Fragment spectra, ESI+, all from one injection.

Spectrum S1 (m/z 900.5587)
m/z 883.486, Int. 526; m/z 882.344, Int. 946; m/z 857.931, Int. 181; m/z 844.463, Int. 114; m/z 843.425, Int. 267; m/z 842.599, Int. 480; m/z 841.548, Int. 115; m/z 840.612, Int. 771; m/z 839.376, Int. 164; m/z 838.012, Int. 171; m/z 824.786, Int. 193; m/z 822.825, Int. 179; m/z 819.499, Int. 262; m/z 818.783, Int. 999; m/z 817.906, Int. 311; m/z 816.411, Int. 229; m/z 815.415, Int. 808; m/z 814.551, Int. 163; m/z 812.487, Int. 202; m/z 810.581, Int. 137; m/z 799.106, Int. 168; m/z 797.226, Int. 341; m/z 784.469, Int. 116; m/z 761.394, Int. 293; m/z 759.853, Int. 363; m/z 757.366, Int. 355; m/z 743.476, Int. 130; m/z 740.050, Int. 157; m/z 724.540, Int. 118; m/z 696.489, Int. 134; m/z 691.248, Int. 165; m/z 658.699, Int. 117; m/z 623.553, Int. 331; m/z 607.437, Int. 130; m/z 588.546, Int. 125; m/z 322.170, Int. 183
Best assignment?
The ion is C47H83NO13P+. Another ion of the same compound would help confirm this. Much of the strong signal is not assigned to this ion. Elutes at 14.7 min.

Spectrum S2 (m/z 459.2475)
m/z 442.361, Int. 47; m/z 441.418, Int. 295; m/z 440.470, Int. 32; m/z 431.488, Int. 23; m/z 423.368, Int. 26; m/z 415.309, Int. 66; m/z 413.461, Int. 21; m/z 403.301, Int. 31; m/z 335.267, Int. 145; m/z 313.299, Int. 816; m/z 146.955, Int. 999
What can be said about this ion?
Ion formula probably C21H41NaO7P+. A better scan would help confirm this. Much of the strong signal is not assigned to this ion. Elutes at 7.4 min.

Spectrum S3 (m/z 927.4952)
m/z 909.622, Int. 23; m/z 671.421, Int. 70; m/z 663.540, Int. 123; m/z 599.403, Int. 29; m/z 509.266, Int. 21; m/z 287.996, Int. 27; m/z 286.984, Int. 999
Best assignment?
Ion formula probably C49H77NaO13P+. Another ion of the same compound would help confirm this. Elutes at 14.8 min.

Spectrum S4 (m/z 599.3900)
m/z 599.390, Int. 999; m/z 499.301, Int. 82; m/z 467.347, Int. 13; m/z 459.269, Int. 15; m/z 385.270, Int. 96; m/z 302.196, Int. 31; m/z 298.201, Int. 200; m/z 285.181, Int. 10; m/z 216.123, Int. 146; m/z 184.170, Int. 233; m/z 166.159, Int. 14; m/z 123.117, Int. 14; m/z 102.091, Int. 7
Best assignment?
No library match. Candidate ion formulas, none certain: C31H55N2O9+ (score 0.29, explains 100%). Small ions: 166.159 C11H20N+, 123.117 C9H15+. Elutes at 4.6 min.

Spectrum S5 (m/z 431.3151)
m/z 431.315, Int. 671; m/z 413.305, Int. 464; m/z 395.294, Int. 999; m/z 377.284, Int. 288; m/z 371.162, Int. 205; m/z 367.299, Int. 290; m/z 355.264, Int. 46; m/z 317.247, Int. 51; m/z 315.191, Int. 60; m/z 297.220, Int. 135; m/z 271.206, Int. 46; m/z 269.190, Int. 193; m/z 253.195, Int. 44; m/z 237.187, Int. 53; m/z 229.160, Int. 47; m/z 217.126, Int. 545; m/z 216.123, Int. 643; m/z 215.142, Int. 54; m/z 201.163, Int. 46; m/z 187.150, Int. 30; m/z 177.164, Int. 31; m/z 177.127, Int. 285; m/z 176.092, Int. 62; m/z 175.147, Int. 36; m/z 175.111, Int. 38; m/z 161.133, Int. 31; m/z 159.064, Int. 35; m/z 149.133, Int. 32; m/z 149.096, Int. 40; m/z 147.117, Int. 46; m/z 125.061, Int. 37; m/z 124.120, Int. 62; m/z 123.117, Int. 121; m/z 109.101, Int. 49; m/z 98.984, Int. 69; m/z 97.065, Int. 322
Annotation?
[M+H]+ of C27H42O4, probably CC(CCCC(C)C1CCC2C3C(O)CC4=CC(=O)CCC4(C)C3CCC12C)C(=O)O. Class: Steroids and steroid derivatives. Elutes at 4.1 min.
Peaks:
- m/z 431.315 C27H43O4+ (precursor)
- m/z 413.305 C27H41O3+
- m/z 395.294 C27H39O2+
- m/z 377.284 C27H37O+
- m/z 367.299 C26H39O+
- m/z 355.264 C24H35O2+
- m/z 317.247 C21H33O2+ from *C(C)C1CCC2C3C(O)CC4=CC(=O)CCC4(C)C3CCC12C
- m/z 297.220 C21H29O+
- m/z 271.206 C19H27O+
- m/z 269.190 C19H25O+
- m/z 253.195 C19H25+
- m/z 215.142 C15H19O+
- m/z 177.127 C12H17O+
- m/z 149.096 C10H13O+
- m/z 147.117 C11H15+
- m/z 123.117 C9H15+
- m/z 109.101 C8H13+
- m/z 97.065 C6H9O+
Candidates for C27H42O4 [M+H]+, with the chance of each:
- 0.82 CC(CCCC(C)C1CCC2C3C(O)CC4=CC(=O)CCC4(C)C3CCC12C)C(=O)O
- 0.03 CC(CCCC(C)C1C(O)CC2C3CC=C4CC(=O)CCC4(C)C3CCC21C)C(=O)O
- 0.15 other

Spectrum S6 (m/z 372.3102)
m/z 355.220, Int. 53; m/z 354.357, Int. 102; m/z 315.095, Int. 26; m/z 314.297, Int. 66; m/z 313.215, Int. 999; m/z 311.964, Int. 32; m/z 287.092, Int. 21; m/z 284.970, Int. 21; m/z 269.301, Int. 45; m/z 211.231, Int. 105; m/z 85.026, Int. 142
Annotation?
Ion formula probably C21H42NO4+. Much of the strong signal is not assigned to this ion. Elutes at 6.0 min.

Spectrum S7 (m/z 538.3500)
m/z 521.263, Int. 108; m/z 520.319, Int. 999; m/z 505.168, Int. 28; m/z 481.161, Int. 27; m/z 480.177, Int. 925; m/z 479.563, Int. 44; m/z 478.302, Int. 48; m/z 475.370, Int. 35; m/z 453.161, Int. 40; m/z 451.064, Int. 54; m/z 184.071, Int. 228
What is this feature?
The ion is C26H53NO8P+. A better scan would help confirm this. Elutes at 4.0 min.

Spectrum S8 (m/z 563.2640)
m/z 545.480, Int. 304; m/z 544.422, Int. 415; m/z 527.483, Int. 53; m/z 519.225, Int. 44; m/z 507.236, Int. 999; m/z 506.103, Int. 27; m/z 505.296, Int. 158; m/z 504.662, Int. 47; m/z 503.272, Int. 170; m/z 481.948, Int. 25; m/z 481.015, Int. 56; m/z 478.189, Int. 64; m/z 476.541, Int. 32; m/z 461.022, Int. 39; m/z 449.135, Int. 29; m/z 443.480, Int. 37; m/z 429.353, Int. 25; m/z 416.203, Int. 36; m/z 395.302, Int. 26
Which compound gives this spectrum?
Ion formula probably C34H35N4O4+. Elutes at 5.2 min.

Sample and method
Source: Homo sapiens
Acquired on: LTQ Velos ETD
Material: blood plasma
Method: LC-MS/MS lipidomics positive mode
Clinical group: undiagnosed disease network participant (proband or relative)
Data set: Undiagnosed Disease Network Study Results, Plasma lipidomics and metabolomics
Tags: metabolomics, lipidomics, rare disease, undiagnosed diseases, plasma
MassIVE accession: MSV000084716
